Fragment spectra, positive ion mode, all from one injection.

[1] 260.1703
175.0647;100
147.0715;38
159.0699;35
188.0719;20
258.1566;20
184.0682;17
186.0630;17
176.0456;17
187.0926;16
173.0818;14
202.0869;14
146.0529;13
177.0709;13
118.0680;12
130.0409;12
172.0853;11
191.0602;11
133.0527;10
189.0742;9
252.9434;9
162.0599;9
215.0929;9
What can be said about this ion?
Reads as calcium adduct ion (CaC15H26N+). This scan alone may not settle the call. It comes off at 303 s.

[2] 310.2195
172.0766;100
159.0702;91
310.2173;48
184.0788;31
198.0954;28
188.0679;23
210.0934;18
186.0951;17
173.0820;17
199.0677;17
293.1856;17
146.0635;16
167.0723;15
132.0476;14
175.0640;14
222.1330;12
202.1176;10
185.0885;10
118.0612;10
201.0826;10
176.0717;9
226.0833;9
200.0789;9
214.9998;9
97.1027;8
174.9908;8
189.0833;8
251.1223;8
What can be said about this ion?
Ion formula probably C21H28NO+. This scan alone may not settle the call. Much of the strong signal is not assigned to this ion. It comes off at 306 s.

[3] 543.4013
272.1990;100 <C18H26NO+>
288.1932;34 <C18H26NO2+>
270.1818;30
289.1981;12
273.2045;10
442.2406;9
383.1296;9
314.2180;8
275.1445;8 <C20H19O+>
396.2910;8 <C26H38NO2+ loss of C10H13N>
433.9691;8
260.1714;7
271.1977;6
541.3219;5
Which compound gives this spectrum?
Ion formula probably C36H51N2O2+. It comes off at 277 s.
Possible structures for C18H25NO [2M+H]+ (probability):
  2-Nonylquinolin-4(1h)-One, CCCCCCCCCc1cc(=O)c2ccccc2[nH]1, p=0.30
  other, p=0.70

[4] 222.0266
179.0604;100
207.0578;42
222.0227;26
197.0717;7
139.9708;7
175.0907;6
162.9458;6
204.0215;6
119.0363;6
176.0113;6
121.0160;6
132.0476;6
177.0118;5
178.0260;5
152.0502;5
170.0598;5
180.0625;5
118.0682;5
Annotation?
Reads as calcium adduct ion (CaC9H12NOS+). It comes off at 202 s.

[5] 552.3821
229.1564;100
211.1426;31
183.1502;28 <C10H19N2O+>
230.1550;10 <C15H20NO+>
86.0982;9 <C5H12N+>
261.1316;7
308.2025;7
342.2336;7 <C12H32N5O6+>
184.1487;6
278.2227;6 <C16H28N3O+>
212.1477;5
324.2346;5 <C15H34NO6+>
344.6954;5
70.0641;5 <C4H8N+>
244.1269;4
552.3886;4
228.1001;4
350.1606;4 <C18H24NO6+>
259.1444;4
263.1409;4
306.2139;4
422.1797;4
485.1911;4
322.1313;4
346.0695;4
98.0596;3
326.2247;3
351.6769;3
Which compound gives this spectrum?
Likely formula C28H49N5O6 ([M+H]+, ion C28H50N5O6+). This scan alone may not settle the call. It comes off at 181 s.
Possible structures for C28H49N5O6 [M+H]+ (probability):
  CCC(C)C(N)C(=O)N1CCCC1C(=O)NC(C(=O)N1CCCC1C(=O)NC(C(=O)O)C(C)CC)C(C)CC (in silico), p=0.11
  CC(C)CC(N)C(=O)N1CCCC1C(=O)NC(CC(C)C)C(=O)N1CCCC1C(=O)NC(CC(C)C)C(=O)O, p=0.04
  other, p=0.85

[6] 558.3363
360.1904;100
263.1384;79 <C14H19N2O3+>
264.1405;20
361.1952;19
171.1500;13 <C9H19N2O+>
195.1165;10 <C15H15+>
199.1460;5
200.1473;5
167.1214;5
120.0779;4
515.1660;4
70.0613;3
130.0480;3
347.0897;3
179.1207;3
244.1408;3
202.1411;3
226.1116;3
136.0692;3
160.0940;3
197.1209;3
230.1550;3
394.2253;2
435.1249;2
459.2231;2
213.1211;2
214.1269;2
169.1380;2
Annotation?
Likely CC(C)C(N)C(=O)NC(C(=O)N1CCCC1C(=O)N1CCCC1C(=O)NC(Cc1ccccc1)C(=O)O)C(C)C or a close isomer (C29H43N5O6, [M+H]+). Class: Polypeptides. It comes off at 168 s.
Possible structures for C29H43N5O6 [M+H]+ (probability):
  CC(C)C(N)C(=O)NC(C(=O)N1CCCC1C(=O)N1CCCC1C(=O)NC(Cc1ccccc1)C(=O)O)C(C)C, p=0.76
  other, p=0.24

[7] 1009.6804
171.1393;100 <C10H19O2+>
153.1288;53 <C10H17O+>
189.1489;29 <C10H21O3+>
359.2801;18 <C20H39O5+>
341.2709;14 <C20H37O4+>
293.1223;14 <C12H21O8+>
172.1427;8
135.1178;7 <C10H15+>
239.0955;7
154.1308;6
257.1046;6 <C12H17O6+>
275.1110;5 <C12H19O7+>
147.0707;5
294.1313;4
201.0749;4
342.2712;3
360.2818;3
129.0564;3
190.1510;2
153.0596;2
171.0657;2
195.0650;2
323.2622;2
111.0430;2
199.1660;2
136.1212;1
173.1431;1
97.0660;1
Identity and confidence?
Tentatively Rha-C10-C10, CCCCCCCC(CC(=O)O)OC(=O)CC(CCCCCCC)OC1OC(C)C(O)C(O)C1O or a related isomer (C26H48O9, [2M+H]+). This ion alone may not settle the call. It comes off at 318 s.

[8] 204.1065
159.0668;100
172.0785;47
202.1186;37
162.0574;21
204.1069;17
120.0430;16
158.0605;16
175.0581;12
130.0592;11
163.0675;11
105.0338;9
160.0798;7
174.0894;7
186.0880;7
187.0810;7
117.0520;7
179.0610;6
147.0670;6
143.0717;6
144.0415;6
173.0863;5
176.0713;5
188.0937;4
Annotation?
Reads as calcium adduct ion (CaC9H19NNa+). It comes off at 169 s.

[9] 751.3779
489.2367;100
261.1270;65 <C19H17O+>
263.1419;64
326.1697;52
360.2003;41
233.1305;30
166.0877;27 <C9H12NO2+>
490.2419;26
136.0733;26
588.3049;25
264.1420;20 <C11H22NO6+>
169.1336;19 <C9H17N2O+>
209.0963;18 <C15H13O+>
751.3684;18 <C38H51N6O10+ precursor>
361.2032;18
461.2423;17
342.1824;16
210.0929;14 <C14H12NO+>
252.1328;13
262.1246;12 <C18H16NO+>
374.1725;12
212.1411;12
327.1589;11
717.2936;11
197.1368;10
312.1424;10
362.1891;10
234.1367;10
What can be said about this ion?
Likely CC(C)C(NC(=O)C1CCCN1C(=O)C(N)Cc1ccc(O)cc1)C(=O)NC(CCC(=O)O)C(=O)N1CCCC1C(=O)NC(Cc1ccccc1)C(=O)O or a close isomer (C38H50N6O10, [M+H]+). It comes off at 169 s.
Possible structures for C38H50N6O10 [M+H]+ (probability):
  CC(C)C(NC(=O)C1CCCN1C(=O)C(N)Cc1ccc(O)cc1)C(=O)NC(CCC(=O)O)C(=O)N1CCCC1C(=O)NC(Cc1ccccc1)C(=O)O, p=0.71
  other, p=0.29

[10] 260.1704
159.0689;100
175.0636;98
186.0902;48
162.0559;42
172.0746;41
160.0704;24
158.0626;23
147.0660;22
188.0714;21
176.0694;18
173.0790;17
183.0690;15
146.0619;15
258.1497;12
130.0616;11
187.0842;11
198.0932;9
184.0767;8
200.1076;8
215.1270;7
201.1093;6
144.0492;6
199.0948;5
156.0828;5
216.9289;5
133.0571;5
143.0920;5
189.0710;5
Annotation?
Reads as calcium adduct ion (CaC15H26N+). It comes off at 216 s.

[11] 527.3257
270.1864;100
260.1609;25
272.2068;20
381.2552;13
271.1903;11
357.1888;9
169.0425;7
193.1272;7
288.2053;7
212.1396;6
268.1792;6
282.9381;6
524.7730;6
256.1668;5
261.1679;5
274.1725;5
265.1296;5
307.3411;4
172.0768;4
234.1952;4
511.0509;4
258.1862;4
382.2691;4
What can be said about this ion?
Ion formula probably C26H48NaO9+. This scan alone may not settle the call. Much of the strong signal is not assigned to this ion. It comes off at 250 s.

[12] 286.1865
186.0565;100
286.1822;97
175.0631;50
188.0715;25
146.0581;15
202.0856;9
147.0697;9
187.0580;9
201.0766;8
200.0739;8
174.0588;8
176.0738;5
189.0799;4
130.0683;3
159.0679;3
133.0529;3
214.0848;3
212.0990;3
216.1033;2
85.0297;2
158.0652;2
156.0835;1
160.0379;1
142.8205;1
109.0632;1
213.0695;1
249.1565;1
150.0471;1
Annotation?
Reads as calcium adduct ion (CaC15H29NNa+). It comes off at 305 s.

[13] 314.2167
314.2151;100 <C20H28NO2+ precursor>
159.0677;35
184.0783;29
172.0739;26 <C11H10NO+ loss of C9H18O>
188.0706;24 <C11H10NO2+ loss of C9H18>
296.2024;24 <C20H26NO+ loss of H2O>
198.0908;23 <C13H12NO+ loss of C7H16O>
160.0786;19
185.0802;15
158.0611;14 <C10H8NO+ loss of C10H20O>
162.0571;13
176.0664;11
174.0536;10 <C10H8NO2+ loss of C10H20>
196.0758;9
202.0858;9 <C12H12NO2+ loss of C8H16>
146.0607;9 <C9H8NO+ loss of C11H20O>
147.0670;8
186.0923;8 <C12H12NO+ loss of C8H16O>
212.1028;8
230.1166;8 <C14H16NO2+ loss of C6H12>
226.1119;7
175.0659;7
173.0779;7
312.1969;7
191.1044;6 <C12H15O2+ loss of C8H13N>
258.1695;6
216.1023;5 <C13H14NO2+ loss of C7H14>
199.0910;5
What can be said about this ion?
Likely formula C20H27NO2 ([M+H]+, ion C20H28NO2+). It comes off at 272 s.

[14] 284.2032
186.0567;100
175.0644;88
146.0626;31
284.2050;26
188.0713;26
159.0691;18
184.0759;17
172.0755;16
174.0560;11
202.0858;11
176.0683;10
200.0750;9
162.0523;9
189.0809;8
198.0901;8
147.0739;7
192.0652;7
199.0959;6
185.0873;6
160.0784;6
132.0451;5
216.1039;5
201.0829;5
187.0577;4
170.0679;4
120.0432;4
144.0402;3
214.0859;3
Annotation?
Ion formula probably C19H26NO+. This scan alone may not settle the call. Much of the strong signal is not assigned to this ion. It comes off at 279 s.

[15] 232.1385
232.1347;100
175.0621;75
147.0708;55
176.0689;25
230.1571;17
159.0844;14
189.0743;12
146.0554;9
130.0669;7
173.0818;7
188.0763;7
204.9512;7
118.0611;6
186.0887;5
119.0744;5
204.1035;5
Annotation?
Reads as calcium adduct ion (CaC13H22N+). This scan alone may not settle the call. It comes off at 212 s.

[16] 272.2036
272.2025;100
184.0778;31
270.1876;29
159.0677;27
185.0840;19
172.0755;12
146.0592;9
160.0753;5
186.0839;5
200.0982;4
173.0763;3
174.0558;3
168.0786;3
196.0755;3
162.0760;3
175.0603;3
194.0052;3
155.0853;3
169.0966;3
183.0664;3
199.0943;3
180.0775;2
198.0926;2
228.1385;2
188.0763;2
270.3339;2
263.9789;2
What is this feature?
Likely formula C18H25NO ([M+H]+, ion C18H26NO+). It comes off at 224 s.

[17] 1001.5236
365.2186;100
230.1143;57
594.3256;51
337.2248;41
252.1359;38
366.2252;30
1001.5168;26 <C50H69N10O12+ precursor>
261.1301;24
155.0805;20
338.2352;20
595.3227;20
476.2523;19
440.2448;15
245.1342;15
183.1496;14 <C10H19N2O+>
520.2137;14
505.2471;12
741.3935;11
512.2136;11
302.1657;10
399.1898;10
136.0711;10 <C3H10N3O3+>
390.1926;10
349.2072;9
367.2070;9
569.2339;9
213.0880;9
217.1421;9
Annotation?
Likely formula C50H68N10O12 ([M+H]+, ion C50H69N10O12+). This scan alone may not settle the call. It comes off at 175 s.
Possible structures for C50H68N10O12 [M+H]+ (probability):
  CCC(C)C(NC(=O)C1CCCN1C(=O)CNC(=O)C1CCCN1C(=O)C(Cc1ccccc1)NC(=O)C1CCCN1C(=O)C(N)Cc1ccc(O)cc1)C(=O)N1CCCC1C(=O)NC(CC(N)=O)C(=O)O, p=0.24
  other, p=0.76

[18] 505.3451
153.1279;100 <C10H17O+>
171.1392;43 <C10H19O2+>
135.1174;36 <C10H15+>
154.1320;14
111.1160;7 <C8H15+>
172.1429;5
97.0650;5 <C6H9O+>
95.0856;3
189.1498;2
107.0851;2
136.1204;2
109.1042;2
93.0708;2
129.1264;2
145.9989;1
71.0517;1
85.0296;1
155.1342;1
83.0868;1
Annotation?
Likely Rha-C10-C10, CCCCCCCC(CC(=O)O)OC(=O)CC(CCCCCCC)OC1OC(C)C(O)C(O)C1O or a close isomer (C26H48O9, [M+H]+). Class: Fatty Acyls. It comes off at 316 s.
Possible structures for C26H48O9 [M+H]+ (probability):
  Rha-C10-C10, CCCCCCCC(CC(=O)O)OC(=O)CC(CCCCCCC)OC1OC(C)C(O)C(O)C1O, p=0.80
  other, p=0.20

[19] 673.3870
673.3824;100 <C32H58NaO13+ precursor>
315.1065;64
381.2628;63
527.3187;25 <C26H48NaO9+ loss of C6H10O4>
382.2620;24
503.2435;21
211.1310;12
409.1663;7
212.1341;6
333.1217;6
169.0456;6 <C6H10NaO4+>
528.3242;6
177.0118;5
504.2549;5
316.1058;4
187.0641;4
537.2209;4
185.0817;3 <C9H13O4+>
505.2476;3
329.1535;3
349.1480;3
357.1964;3
527.6110;3
659.1677;3
85.0298;3 <C4H5O2+>
142.9882;3
203.0942;3
185.0124;3
Identity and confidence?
Tentatively Rha-Rha-C10-C10, CCCCCCCC(CC(=O)O)OC(=O)CC(CCCCCCC)OC1OC(C)C(O)C(O)C1OC1OC(C)C(O)C(O)C1O or a related isomer (C32H58O13, [M+Na]+). It comes off at 295 s.
Possible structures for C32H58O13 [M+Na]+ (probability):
  Rha-Rha-C10-C10, CCCCCCCC(CC(=O)O)OC(=O)CC(CCCCCCC)OC1OC(C)C(O)C(O)C1OC1OC(C)C(O)C(O)C1O, p=0.64
  CCCCCCCC(CC(=O)O)OC(=O)CC(CCCCCCC)OC1OC(C)C(O)C(OC2OC(C)C(O)C(O)C2O)C1O, p=0.06
  CCCCCCCC(CC(=O)O)OC(=O)CC(CCCCCCC)OC1(OC2OC(C)C(O)C(O)C2O)COC(C)C(O)C1O, p=0.05
  CCCCCC(C)C(CC(=O)O)OC(=O)CC(OC1OC(C)C(O)C(O)C1OC1OC(C)C(O)C(O)C1O)C(C)CCCCC, p=0.04
  other, p=0.21

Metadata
Organism: Pseudomonas aeruginosa
Mass spectrometer: microTOF LC
Study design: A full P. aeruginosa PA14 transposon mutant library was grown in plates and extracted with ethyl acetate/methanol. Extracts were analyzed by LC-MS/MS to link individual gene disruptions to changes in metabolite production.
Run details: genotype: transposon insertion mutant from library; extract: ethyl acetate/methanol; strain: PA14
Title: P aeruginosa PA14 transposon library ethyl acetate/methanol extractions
